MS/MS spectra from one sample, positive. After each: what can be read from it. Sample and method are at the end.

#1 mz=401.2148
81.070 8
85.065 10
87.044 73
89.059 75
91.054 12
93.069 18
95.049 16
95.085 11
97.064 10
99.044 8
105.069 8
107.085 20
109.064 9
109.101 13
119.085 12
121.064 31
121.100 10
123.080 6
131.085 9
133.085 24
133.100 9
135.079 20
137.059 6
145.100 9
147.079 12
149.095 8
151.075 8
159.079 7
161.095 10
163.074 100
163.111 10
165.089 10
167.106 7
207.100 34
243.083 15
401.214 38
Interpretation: Best ion formula, uncertain: C20H33O8+. This ion alone may not settle the call. Confidence 0.90. It comes off at 5.8 min.
Peak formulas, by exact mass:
  81.070: C6H9+
  85.065: C5H9O+
  87.044: C4H7O2+
  89.059: C4H9O2+
  91.054: C7H7+
  93.069: C7H9+
  95.049: C6H7O+
  95.085: C7H11+
  97.064: C6H9O+
  99.044: C5H7O2+
  105.069: C8H9+
  107.085: C8H11+
  109.064: C7H9O+
  109.101: C8H13+
  119.085: C9H11+
  121.064: C8H9O+
  121.100: C9H13+
  123.080: C8H11O+
  131.085: C10H11+
  133.085: C6H13O3+
  133.100: C10H13+
  135.079: C9H11O+
  137.059: C8H9O2+
  145.100: C11H13+
  147.079: C10H11O+
  149.095: C10H13O+
  151.075: C9H11O2+
  159.079: C11H11O+
  161.095: C11H13O+
  163.074: C10H11O2+
  163.111: C11H15O+
  165.089: C10H13O2+
  167.106: C10H15O2+
  207.100: C12H15O3+
  401.214: precursor

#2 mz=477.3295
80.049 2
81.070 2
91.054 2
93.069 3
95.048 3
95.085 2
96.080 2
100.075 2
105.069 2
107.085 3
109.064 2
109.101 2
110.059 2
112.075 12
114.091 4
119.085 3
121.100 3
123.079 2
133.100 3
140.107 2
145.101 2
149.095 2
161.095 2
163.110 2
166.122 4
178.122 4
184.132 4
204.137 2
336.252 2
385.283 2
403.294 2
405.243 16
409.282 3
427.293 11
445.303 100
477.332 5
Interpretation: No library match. Tentative formulas, best first: C27H45N2O5+ 0.70. Assuming C27H45N2O5+: fragment formulas: 445.303 C26H41N2O4+, 427.293 C26H39N2O3+, 114.091 C6H12NO+, 112.075 C6H10NO+. Losses from the precursor: CH4O to 445.303. It comes off at 5.8 min.

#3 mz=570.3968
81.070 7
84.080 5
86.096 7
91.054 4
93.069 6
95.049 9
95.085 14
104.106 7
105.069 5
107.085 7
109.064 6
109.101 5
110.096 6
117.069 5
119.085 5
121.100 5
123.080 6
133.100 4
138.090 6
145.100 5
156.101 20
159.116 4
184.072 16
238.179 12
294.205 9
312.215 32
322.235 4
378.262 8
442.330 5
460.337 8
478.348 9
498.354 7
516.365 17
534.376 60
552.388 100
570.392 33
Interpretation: C31H56NO8+; most likely C31H55NO8 as [M+H]+. No structure assigned. Confidence 0.91. It comes off at 5.8 min.
Peak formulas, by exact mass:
  81.070: C6H9+
  84.080: C5H10N+
  86.096: C5H12N+
  91.054: C7H7+
  93.069: C7H9+
  95.049: C6H7O+
  95.085: C7H11+
  104.106: C5H14NO+
  105.069: C8H9+
  107.085: C8H11+
  109.064: C7H9O+
  109.101: C8H13+
  110.096: C7H12N+
  117.069: C9H9+
  119.085: C9H11+
  121.100: C9H13+
  123.080: C8H11O+
  133.100: C10H13+
  138.090: C8H12NO+
  145.100: C11H13+
  156.101: C8H14NO2+
  159.116: C12H15+
  184.072: C9H12O4+•
  238.179: C14H24NO2+
  294.205: C17H28NO3+
  312.215: C17H30NO4+
  322.235: C19H32NO3+
  378.262: C22H36NO4+
  478.348: C28H48NO5+
  498.354: C31H48NO4+
  516.365: C31H50NO5+
  534.376: C31H52NO6+
  570.392: precursor

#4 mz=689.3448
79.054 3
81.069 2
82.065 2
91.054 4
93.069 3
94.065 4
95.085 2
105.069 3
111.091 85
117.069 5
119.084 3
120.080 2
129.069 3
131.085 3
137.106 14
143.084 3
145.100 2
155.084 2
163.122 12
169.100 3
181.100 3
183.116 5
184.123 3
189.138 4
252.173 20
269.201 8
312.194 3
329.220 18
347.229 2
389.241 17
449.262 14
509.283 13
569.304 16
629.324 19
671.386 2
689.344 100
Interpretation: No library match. Tentative formulas, best first: C32H53N2O14+ 0.57. Assuming C32H53N2O14+: fragment formulas: 629.324 C30H49N2O12+, 569.304 C28H45N2O10+, 509.283 C26H41N2O8+, 449.262 C24H37N2O6+, 389.241 C22H33N2O4+, 329.220 C20H29N2O2+, 252.173 C18H22N+, 189.138 C12H17N2+, 183.116 C14H15+, 163.122 C10H15N2+, 137.106 C8H13N2+, 117.069 C9H9+, 111.091 C6H11N2+, 94.065 C6H8N+, 91.054 C7H7+. Losses from the precursor: C2H4O2 to 629.324, C6H12O6 to 509.283. It comes off at 5.8 min.

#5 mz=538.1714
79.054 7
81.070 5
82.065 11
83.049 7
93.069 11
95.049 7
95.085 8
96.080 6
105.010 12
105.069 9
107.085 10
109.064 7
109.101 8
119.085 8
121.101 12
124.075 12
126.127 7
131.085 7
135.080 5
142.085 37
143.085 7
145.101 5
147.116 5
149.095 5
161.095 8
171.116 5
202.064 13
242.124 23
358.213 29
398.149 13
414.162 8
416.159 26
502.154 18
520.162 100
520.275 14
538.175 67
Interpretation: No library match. No confident formula. Losses from the precursor: H2O to 520.162. Fragments with one fitting formula: 171.116 C13H15+, 149.095 C10H13O+, 147.116 C11H15+, 145.101 C11H13+, 143.085 C11H11+, 142.085 C7H12NO2+, 135.080 C9H11O+, 131.085 C10H11+, 126.127 C8H16N+, 124.075 C7H10NO+, 121.101 C9H13+, 119.085 C9H11+, 109.101 C8H13+, 109.064 C7H9O+, 107.085 C8H11+, 105.069 C8H9+, 96.080 C6H10N+, 95.085 C7H11+, 95.049 C6H7O+, 93.069 C7H9+, 83.049 C5H7O+, 82.065 C5H8N+, 81.070 C6H9+, 79.054 C6H7+. It comes off at 5.8 min.

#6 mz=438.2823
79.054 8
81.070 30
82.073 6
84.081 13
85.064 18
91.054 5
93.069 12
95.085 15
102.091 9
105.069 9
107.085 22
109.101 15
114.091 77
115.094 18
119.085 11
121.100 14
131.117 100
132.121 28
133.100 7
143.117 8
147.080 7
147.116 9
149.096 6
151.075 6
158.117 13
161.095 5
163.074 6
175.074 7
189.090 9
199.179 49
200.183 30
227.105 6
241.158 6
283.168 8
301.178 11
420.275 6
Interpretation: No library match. Tentative formulas, best first: C25H36N5O2+ 0.21. Fragments with one fitting formula: 158.117 C8H16NO2+, 151.075 C9H11O2+, 149.096 C10H13O+, 147.116 C11H15+, 143.117 C7H15N2O+, 133.100 C10H13+, 131.117 C6H15N2O+, 121.100 C9H13+, 119.085 C9H11+, 114.091 C6H12NO+, 109.101 C8H13+, 107.085 C8H11+, 105.069 C8H9+, 102.091 C5H12NO+, 95.085 C7H11+, 93.069 C7H9+, 91.054 C7H7+, 85.064 C5H9O+, 84.081 C5H10N+, 81.070 C6H9+, 79.054 C6H7+. It comes off at 5.9 min.

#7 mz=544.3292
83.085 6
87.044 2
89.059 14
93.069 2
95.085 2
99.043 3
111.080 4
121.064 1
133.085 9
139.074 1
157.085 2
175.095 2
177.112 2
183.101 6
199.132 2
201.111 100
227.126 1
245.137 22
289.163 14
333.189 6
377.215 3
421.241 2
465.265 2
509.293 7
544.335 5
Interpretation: Tentatively O=C(CCCCCCC(=O)OCCOCCOCCOCCO)OCCOCCOCCOCCO (C24H46O12, [M+NH4]+). Likely class: Fatty Acyls. Confidence 0.62. It comes off at 5.9 min.
Peak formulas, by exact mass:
  83.085: C6H11+
  89.059: C4H9O2+
  133.085: C6H13O3+
  183.101: C10H15O3+
  201.111: C10H17O4+
  245.137: C12H21O5+
  289.163: C14H25O6+
  509.293: C24H45O11+
  544.335: precursor
Structure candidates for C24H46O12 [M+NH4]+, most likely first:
  O=C(CCCCCCC(=O)OCCOCCOCCOCCO)OCCOCCOCCOCCO, p=62%
  none of these, p=38%

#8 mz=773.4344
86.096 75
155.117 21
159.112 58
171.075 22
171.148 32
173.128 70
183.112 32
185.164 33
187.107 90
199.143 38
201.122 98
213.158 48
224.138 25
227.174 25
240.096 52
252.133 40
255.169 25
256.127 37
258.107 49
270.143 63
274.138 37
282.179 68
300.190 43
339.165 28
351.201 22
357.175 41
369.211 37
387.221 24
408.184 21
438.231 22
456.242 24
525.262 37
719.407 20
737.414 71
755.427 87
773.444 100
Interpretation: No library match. No confident formula. Losses from the precursor: 2 H2O to 737.414. Fragments with one fitting formula: 173.128 C8H17N2O2+, 171.148 C9H19N2O+, 171.075 C7H11N2O3+, 159.112 C7H15N2O2+, 155.117 C8H15N2O+, 86.096 C5H12N+. Possible markers: 86.096 (leucine or isoleucine immonium). It comes off at 6.0 min.

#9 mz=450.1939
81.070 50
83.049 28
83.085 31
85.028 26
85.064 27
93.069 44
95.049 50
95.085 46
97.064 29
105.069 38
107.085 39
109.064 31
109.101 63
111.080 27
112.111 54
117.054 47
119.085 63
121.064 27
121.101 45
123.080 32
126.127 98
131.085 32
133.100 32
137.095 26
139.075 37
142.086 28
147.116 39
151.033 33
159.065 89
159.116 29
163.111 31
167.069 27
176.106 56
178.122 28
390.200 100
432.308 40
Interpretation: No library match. No confident formula. Fragments with one fitting formula: 163.111 C11H15O+, 147.116 C11H15+, 139.075 C8H11O2+, 137.095 C9H13O+, 133.100 C10H13+, 131.085 C10H11+, 126.127 C8H16N+, 123.080 C8H11O+, 121.101 C9H13+, 121.064 C8H9O+, 119.085 C9H11+, 117.054 C5H9O3+, 112.111 C7H14N+, 111.080 C7H11O+, 109.101 C8H13+, 109.064 C7H9O+, 107.085 C8H11+, 105.069 C8H9+, 97.064 C6H9O+, 95.085 C7H11+, 95.049 C6H7O+, 93.069 C7H9+, 85.064 C5H9O+, 85.028 C4H5O2+, 83.085 C6H11+, 83.049 C5H7O+, 81.070 C6H9+. It comes off at 6.0 min.

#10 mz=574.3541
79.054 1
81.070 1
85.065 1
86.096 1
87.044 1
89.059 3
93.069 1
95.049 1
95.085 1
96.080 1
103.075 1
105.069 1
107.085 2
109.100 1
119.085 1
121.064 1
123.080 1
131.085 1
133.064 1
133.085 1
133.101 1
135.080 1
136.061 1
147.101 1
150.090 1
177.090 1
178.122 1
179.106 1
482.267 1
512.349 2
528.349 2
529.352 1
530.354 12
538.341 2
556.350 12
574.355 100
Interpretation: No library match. No confident formula. Losses from the precursor: CH2O2 to 528.349. Fragments with one fitting formula: 150.090 C9H12NO+, 147.101 C7H15O3+, 136.061 C5H6N5+, 135.080 C9H11O+, 133.101 C10H13+, 133.085 C6H13O3+, 131.085 C10H11+, 123.080 C8H11O+, 121.064 C8H9O+, 119.085 C9H11+, 109.100 C8H13+, 107.085 C8H11+, 105.069 C8H9+, 103.075 C5H11O2+, 96.080 C6H10N+, 95.085 C7H11+, 95.049 C6H7O+, 93.069 C7H9+, 89.059 C4H9O2+, 87.044 C4H7O2+, 86.096 C5H12N+, 85.065 C5H9O+, 81.070 C6H9+, 79.054 C6H7+. Possible markers: 89.059 (polyethylene glycol unit). It comes off at 6.0 min.

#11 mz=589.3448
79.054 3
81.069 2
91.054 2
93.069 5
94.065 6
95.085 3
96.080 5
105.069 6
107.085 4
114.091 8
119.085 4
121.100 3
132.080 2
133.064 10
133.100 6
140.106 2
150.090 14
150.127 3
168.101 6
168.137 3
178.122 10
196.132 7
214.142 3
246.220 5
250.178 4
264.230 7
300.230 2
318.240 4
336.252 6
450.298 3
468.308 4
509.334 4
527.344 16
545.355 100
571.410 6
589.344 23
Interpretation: Best ion formula, uncertain: C32H49N2O8+. Confidence 0.79. It comes off at 6.1 min.
Peak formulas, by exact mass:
  93.069: C7H9+
  94.065: C6H8N+
  96.080: C6H10N+
  105.069: C8H9+
  107.085: C8H11+
  114.091: C6H12NO+
  133.064: C9H9O+
  133.100: C10H13+
  150.090: C9H12NO+
  168.101: C9H14NO2+
  178.122: C11H16NO+
  196.132: C11H18NO2+
  246.220: C17H28N+
  264.230: C17H30NO+
  336.252: C20H34NO3+
  527.344: C31H47N2O5+
  545.355: C31H49N2O6+
  589.344: precursor

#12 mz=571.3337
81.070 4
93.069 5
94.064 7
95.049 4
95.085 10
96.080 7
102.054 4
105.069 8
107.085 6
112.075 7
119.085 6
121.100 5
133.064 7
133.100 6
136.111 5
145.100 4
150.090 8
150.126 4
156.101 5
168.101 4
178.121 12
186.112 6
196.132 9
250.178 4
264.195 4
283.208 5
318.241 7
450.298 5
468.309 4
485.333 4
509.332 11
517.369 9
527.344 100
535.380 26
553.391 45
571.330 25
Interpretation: C32H47N2O7+; most likely C32H46N2O7 as [M+H]+. No structure assigned. Confidence 0.86. It comes off at 6.1 min.
Peak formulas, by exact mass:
  81.070: C6H9+
  93.069: C7H9+
  94.064: C6H8N+
  95.049: C6H7O+
  95.085: C7H11+
  96.080: C6H10N+
  102.054: C4H8NO2+
  105.069: C8H9+
  107.085: C8H11+
  112.075: C6H10NO+
  119.085: C9H11+
  121.100: C9H13+
  133.064: C9H9O+
  133.100: C10H13+
  136.111: C9H14N+
  145.100: C11H13+
  150.090: C9H12NO+
  156.101: C8H14NO2+
  178.121: C11H16NO+
  186.112: C9H16NO3+
  196.132: C11H18NO2+
  264.195: C16H26NO2+
  318.241: C20H32NO2+
  450.298: C29H40NO3+
  527.344: C31H47N2O5+
  571.330: precursor

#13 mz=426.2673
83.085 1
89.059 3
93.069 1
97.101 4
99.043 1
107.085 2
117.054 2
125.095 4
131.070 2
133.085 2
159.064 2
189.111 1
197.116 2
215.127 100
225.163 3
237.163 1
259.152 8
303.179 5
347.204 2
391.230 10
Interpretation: C19H40NO9+; most likely C19H36O9 as [M+NH4]+. No structure assigned. Confidence 0.88. It comes off at 6.2 min.
Peak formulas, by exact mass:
  125.095: C8H13O+
  215.127: C11H19O4+
  391.230: C19H35O8+
Structure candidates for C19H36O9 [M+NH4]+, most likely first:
  O=C(O)CCCCCCCC(=O)OCCOCCOCCOCCOCCO (in silico), p=16%
  none of these, p=84%

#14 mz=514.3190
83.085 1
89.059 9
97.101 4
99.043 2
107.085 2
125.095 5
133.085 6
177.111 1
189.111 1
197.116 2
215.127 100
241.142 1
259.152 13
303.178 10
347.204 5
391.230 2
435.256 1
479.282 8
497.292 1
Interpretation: C23H48NO11+; most likely C23H44O11 as [M+NH4]+. No structure assigned. Confidence 0.88. It comes off at 6.4 min.
Peak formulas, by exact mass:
  89.059: C4H9O2+
  97.101: C7H13+
  125.095: C8H13O+
  133.085: C6H13O3+
  215.127: C11H19O4+
  259.152: C13H23O5+
  479.282: C23H43O10+
Structure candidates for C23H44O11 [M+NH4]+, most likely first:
  O=C(O)CCCCCCCC(=O)OCCOCCOCCOCCOCCOCCOCCO (in silico), p=15%
  O=C(CCCCCCCC(=O)OCCOCCOCCOCCO)OCCOCCOCCO (in silico), p=7%
  none of these, p=78%

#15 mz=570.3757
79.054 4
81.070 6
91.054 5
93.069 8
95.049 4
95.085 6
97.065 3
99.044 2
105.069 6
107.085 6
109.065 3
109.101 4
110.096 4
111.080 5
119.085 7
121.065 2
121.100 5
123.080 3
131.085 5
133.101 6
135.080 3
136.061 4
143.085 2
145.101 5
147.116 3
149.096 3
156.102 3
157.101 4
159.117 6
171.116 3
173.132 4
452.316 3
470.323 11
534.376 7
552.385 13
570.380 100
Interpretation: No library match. No confident formula. Fragments with one fitting formula: 173.132 C13H17+, 147.116 C11H15+, 145.101 C11H13+, 136.061 C5H6N5+, 135.080 C9H11O+, 133.101 C10H13+, 131.085 C10H11+, 123.080 C8H11O+, 121.100 C9H13+, 119.085 C9H11+, 111.080 C7H11O+, 110.096 C7H12N+, 109.101 C8H13+, 107.085 C8H11+, 105.069 C8H9+, 99.044 C5H7O2+, 97.065 C6H9O+, 95.085 C7H11+, 95.049 C6H7O+, 93.069 C7H9+, 91.054 C7H7+, 81.070 C6H9+, 79.054 C6H7+. Possible markers: 136.061 (protonated adenine), 91.054 (benzyl or tropylium). It comes off at 6.6 min.

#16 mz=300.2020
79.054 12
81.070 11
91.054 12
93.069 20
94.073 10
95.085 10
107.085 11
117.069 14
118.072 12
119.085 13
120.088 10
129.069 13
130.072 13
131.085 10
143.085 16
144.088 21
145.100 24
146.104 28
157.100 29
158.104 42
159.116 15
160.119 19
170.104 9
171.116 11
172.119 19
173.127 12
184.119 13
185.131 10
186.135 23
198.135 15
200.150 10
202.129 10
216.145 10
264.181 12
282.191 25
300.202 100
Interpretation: Composition C20H27O2+; not identified further. What was isolated is the M+1 isotope of that ion. It comes off at 6.6 min.

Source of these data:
Source given for the study: environmental samples
Acquired on: Q Exactive
Study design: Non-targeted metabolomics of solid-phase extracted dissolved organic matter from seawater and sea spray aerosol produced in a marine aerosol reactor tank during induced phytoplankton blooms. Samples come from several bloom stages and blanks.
Preparation in this study: PPL solid-phase extraction of seawater and aerosol samples, methanol elution, LC-MS on Q Exactive.
Time: bloom 3
Extract: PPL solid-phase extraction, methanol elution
Data set: IIN - MART2018 Sea Spray Aerosol
Keywords: Aerosol, DOM, Sea Spray Aerosol, Non-targted metabolomics
